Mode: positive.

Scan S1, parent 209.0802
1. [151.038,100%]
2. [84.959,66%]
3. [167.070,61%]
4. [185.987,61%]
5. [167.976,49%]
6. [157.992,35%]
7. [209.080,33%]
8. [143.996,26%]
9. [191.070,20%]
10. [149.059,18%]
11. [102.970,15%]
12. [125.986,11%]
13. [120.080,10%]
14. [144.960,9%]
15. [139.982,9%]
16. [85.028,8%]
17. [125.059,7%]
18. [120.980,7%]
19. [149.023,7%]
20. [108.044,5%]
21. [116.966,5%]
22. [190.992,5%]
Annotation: Ion C11H13O4+, likely [M+H]+ of C11H12O4; structure open. Some main peaks are unassigned, so the spectrum may be mixed. Retention 750 s.

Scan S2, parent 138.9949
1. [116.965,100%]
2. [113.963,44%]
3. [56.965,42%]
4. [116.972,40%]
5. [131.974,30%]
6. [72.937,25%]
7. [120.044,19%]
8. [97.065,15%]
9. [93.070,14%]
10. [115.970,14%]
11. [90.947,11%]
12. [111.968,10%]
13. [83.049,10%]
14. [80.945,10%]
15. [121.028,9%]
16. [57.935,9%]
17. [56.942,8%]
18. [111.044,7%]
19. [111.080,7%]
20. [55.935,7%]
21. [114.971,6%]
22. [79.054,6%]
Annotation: Reads as inorganic or metal-containing ion. Confidence 0.80. Retention 750 s.

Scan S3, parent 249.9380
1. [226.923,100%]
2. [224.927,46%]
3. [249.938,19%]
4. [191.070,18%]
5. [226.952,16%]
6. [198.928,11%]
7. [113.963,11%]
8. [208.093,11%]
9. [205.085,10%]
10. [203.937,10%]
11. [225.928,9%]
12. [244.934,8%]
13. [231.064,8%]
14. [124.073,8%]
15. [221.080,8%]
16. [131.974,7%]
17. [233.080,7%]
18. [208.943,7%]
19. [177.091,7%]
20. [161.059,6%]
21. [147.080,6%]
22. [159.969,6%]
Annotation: Reads as inorganic or metal-containing ion. Confidence 0.80. Retention 750 s.

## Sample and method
Species: Alternaria
Instrument: Q Exactive
Sample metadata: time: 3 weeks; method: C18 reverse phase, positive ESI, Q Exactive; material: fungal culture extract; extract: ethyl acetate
Title: Chemical and Genetic Fungal Diversity
Accession: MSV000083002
